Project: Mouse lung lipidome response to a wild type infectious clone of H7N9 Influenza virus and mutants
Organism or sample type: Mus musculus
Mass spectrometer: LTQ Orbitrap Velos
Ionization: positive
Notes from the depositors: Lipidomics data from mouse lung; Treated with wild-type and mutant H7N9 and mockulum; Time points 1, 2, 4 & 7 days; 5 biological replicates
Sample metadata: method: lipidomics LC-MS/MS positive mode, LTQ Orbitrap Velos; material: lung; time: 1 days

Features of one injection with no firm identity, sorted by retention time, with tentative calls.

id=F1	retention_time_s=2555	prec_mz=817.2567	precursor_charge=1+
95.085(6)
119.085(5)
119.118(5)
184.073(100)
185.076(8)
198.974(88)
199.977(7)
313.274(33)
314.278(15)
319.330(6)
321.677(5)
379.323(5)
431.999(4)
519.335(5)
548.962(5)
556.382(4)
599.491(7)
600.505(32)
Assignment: By mass alone: 119.085 C9H11+, 95.085 C7H11+. Formula: undetermined. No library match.

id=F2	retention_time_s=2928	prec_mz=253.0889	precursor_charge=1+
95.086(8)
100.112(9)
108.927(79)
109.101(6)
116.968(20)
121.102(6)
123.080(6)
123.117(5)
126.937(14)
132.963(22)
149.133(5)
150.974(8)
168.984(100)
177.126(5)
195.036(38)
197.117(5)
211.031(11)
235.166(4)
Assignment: By mass alone: 121.102 C9H13+, 109.101 C8H13+, 95.086 C7H11+. Formula: undetermined. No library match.

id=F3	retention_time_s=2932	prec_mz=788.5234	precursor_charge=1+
91.054(8) C7H7+
93.070(6) C7H9+
95.086(9) C7H11+
105.070(7) C8H9+
107.086(5) C8H11+
109.101(5) C8H13+
117.070(5) C9H9+
119.086(12) C9H11+
121.101(7) C9H13+
131.085(6) C10H11+
133.101(9) C10H13+
147.117(5) C11H15+
184.073(100) C5H15NO4P+
203.179(11) C15H23+
330.279(4) C22H36NO+
361.274(18) C23H37O3+
603.534(14) C39H71O4+
647.503(35)
Assignment: Best ion formula, uncertain: C45H75NO8P+. This scan alone may not settle the call. (p = 0.83)

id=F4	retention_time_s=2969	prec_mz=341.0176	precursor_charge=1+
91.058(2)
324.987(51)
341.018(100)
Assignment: Candidate ion formulas, none certain: C14H14ClN2O2S2+ (score 0.27, explains 93%). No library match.

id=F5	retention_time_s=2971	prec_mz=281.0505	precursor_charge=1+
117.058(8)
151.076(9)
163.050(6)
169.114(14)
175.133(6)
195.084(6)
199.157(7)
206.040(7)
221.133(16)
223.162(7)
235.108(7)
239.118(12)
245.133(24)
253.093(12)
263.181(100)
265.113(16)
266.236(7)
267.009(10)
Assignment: By mass alone: 151.076 C9H11O2+. Formula: undetermined. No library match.

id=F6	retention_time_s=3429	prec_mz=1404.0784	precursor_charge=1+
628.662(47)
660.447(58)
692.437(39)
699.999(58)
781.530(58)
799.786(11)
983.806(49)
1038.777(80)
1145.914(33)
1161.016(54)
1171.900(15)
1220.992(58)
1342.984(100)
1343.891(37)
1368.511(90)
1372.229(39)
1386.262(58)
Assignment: The ion is C78H153N2O14P2+. This ion alone may not settle the call.

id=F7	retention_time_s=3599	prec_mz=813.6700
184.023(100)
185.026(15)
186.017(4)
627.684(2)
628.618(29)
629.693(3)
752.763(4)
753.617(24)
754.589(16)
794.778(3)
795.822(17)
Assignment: Best ion formula, uncertain: C45H93N2NaO6P+. What was isolated is the M+2 isotope of that ion.

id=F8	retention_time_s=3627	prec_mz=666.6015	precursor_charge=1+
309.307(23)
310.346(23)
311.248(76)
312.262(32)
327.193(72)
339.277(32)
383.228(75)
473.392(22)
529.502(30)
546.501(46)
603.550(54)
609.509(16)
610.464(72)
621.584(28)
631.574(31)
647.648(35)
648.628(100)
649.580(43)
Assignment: Best ion formula, uncertain: C41H80NO5+.
